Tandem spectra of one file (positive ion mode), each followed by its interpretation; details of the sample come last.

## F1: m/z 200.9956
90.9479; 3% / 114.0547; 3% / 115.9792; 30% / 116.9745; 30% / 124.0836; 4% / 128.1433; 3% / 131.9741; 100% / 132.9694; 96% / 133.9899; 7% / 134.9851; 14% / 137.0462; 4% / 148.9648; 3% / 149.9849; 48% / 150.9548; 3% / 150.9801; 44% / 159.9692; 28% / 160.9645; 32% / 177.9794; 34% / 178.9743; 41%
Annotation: Reads as inorganic or metal-containing ion. Retention time: 166 s.

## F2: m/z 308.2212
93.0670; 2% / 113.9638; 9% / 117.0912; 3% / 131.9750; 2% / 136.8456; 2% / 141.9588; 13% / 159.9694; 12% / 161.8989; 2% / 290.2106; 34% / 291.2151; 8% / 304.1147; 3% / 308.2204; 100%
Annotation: Ion formula probably C18H30NO3+. This scan alone may not settle the call. Retention time: 158 s.

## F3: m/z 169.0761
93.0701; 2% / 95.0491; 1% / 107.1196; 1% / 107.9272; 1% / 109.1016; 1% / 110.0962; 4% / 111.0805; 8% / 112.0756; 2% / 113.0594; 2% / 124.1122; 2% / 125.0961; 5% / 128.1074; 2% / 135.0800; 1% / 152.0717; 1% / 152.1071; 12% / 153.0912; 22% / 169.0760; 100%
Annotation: Fragments with one fitting formula: 93.0701 C7H9+. Retention time: 176 s.

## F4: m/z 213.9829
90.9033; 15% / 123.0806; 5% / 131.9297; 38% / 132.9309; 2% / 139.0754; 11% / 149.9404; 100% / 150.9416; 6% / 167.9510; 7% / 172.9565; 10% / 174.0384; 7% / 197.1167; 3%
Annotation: Reads as inorganic or metal-containing ion. Retention time: 172 s.

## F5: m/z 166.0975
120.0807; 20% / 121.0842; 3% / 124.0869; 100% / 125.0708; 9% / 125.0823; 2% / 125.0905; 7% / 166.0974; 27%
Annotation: Likely formula C8H11N3O ([M+H]+, ion C8H12N3O+). Retention time: 162 s.
Assigned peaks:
m/z 124.0869 C6H10N3+ (loss of C2H2O)
m/z 125.0708 C6H9N2O+ (loss of C2H3N)
m/z 166.0974 C8H12N3O+ (precursor)

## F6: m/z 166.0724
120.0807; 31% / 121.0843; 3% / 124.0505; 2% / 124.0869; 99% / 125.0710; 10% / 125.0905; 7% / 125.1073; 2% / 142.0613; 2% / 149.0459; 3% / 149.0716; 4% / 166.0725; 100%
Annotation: Ion formula probably C6H8N5O+. Retention time: 174 s.

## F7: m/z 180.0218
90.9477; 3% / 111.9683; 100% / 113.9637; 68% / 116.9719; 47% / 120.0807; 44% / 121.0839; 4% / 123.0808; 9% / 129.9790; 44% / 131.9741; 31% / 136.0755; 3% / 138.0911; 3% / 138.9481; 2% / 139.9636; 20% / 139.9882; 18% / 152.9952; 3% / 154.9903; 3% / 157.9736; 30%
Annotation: Reads as inorganic or metal-containing ion. Retention time: 167 s.

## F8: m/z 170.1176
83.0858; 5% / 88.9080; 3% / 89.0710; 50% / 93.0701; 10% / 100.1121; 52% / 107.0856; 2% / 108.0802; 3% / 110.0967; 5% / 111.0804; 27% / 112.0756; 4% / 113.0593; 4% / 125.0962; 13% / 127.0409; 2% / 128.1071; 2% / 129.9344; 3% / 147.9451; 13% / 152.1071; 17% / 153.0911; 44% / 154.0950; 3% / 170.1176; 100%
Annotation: Likely formula C9H15NO2 ([M+H]+, ion C9H16NO2+). Retention time: 165 s.
Assigned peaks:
m/z 83.0858 C6H11+ (loss of C3H5NO2)
m/z 93.0701 C7H9+ (loss of C2H7NO2)
m/z 100.1121 C6H14N+ (loss of C3H2O2)
m/z 107.0856 C8H11+ (loss of CH5NO2)
m/z 108.0802 C7H10N+ (loss of C2H6O2)
m/z 110.0967 C7H12N+ (loss of C2H4O2)
m/z 111.0804 C7H11O+ (loss of C2H5NO)
m/z 112.0756 C6H10NO+ (loss of C3H6O)
m/z 113.0593 C6H9O2+ (loss of C3H7N)
m/z 125.0962 C8H13O+ (loss of CH3NO)
m/z 128.1071 C7H14NO+ (loss of C2H2O)
m/z 152.1071 C9H14NO+ (loss of H2O)
m/z 153.0911 C9H13O2+ (loss of NH3)
m/z 170.1176 C9H16NO2+ (precursor)

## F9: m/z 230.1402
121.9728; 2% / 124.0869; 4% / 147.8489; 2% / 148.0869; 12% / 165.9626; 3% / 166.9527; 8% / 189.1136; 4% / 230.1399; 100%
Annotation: Ion formula probably C12H16N5+. This scan alone may not settle the call. Retention time: 160 s.
Assigned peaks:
m/z 124.0869 C6H10N3+
m/z 148.0869 C8H10N3+ (loss of C4H6N2)
m/z 189.1136 C10H13N4+ (loss of C2H3N)
m/z 230.1399 C12H16N5+ (precursor)

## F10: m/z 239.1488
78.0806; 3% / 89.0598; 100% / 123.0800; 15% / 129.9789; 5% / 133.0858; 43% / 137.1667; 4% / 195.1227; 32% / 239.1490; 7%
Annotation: Tentatively pentaethylene glycol, OCCOCCOCCOCCOCCO (C10H22O6, [M+H]+). Likely class: Organooxygen compounds. Retention time: 163 s.
Possible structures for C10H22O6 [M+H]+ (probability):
pentaethylene glycol, OCCOCCOCCOCCOCCO, p=0.60
not listed, p=0.40
Assigned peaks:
m/z 89.0598 C4H9O2+
m/z 123.0800 C8H11O+
m/z 133.0858 C6H13O3+
m/z 195.1227 C8H19O5+ (loss of C2H4O)
m/z 239.1490 C10H23O6+ (precursor)

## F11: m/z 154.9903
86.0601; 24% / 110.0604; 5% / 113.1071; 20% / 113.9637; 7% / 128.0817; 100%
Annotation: Not annotated. Retention time: 171 s.

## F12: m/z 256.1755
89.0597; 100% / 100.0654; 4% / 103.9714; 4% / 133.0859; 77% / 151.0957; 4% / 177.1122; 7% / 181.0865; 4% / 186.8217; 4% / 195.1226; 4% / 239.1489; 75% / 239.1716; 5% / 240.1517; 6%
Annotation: [M+NH4]+ of C10H22O6; probably pentaethylene glycol, OCCOCCOCCOCCOCCO or a near isomer. Retention time: 167 s.
Possible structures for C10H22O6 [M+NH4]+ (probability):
pentaethylene glycol, OCCOCCOCCOCCOCCO, p=0.45
not listed, p=0.55
Assigned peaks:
m/z 89.0597 C4H9O2+
m/z 133.0859 C6H13O3+
m/z 151.0957 C6H15O4+
m/z 177.1122 C8H17O4+ (loss of C2H9NO2)
m/z 239.1489 C10H23O6+ (loss of NH3)

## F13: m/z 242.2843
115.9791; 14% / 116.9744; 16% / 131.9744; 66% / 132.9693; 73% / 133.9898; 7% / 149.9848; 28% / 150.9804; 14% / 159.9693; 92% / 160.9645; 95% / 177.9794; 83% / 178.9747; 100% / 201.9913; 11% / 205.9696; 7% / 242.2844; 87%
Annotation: Reads as inorganic or metal-containing ion. Retention time: 178 s.

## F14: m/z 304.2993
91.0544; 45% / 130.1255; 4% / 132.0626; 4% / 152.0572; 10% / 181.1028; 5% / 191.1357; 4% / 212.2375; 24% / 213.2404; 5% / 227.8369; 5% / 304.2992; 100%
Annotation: [M]+ of C21H38N; probably Benzododecinium, CCCCCCCCCCCC[N+](C)(C)Cc1ccccc1 or a near isomer. Likely class: Benzene and substituted derivatives. Retention time: 170 s.
Possible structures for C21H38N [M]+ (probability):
Benzododecinium, CCCCCCCCCCCC[N+](C)(C)Cc1ccccc1, p=0.84
not listed, p=0.16
Assigned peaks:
m/z 91.0544 C7H7+
m/z 212.2375 C14H30N+ (loss of C7H8)
m/z 304.2992 C21H38N+ (precursor)

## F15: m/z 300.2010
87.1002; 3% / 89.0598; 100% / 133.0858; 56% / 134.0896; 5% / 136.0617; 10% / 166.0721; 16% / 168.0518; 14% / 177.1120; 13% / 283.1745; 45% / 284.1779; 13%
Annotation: [M+NH4]+ of C12H26O7, probably Hexaethylene glycol, OCCOCCOCCOCCOCCOCCO. Retention time: 170 s.
Possible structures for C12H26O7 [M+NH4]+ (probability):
Hexaethylene glycol, OCCOCCOCCOCCOCCOCCO, p=0.70
not listed, p=0.30
Assigned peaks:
m/z 89.0598 C4H9O2+ (piece *CCOCCO)
m/z 133.0858 C6H13O3+ (piece *CCOCCOCCO)
m/z 283.1745 C12H27O7+ (loss of NH3)

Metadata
Species: Homo sapiens
MS platform: Q Exactive
Study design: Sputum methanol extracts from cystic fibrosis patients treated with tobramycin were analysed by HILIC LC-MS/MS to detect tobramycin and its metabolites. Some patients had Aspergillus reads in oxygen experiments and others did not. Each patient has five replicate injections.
Method: HILIC positive DDA Q Exactive
Clinical group: cystic fibrosis
Aspergillus reads: absent
Treatment: tobramycin
Extract: methanol, then water/methanol 4:1
Material: sputum
Title: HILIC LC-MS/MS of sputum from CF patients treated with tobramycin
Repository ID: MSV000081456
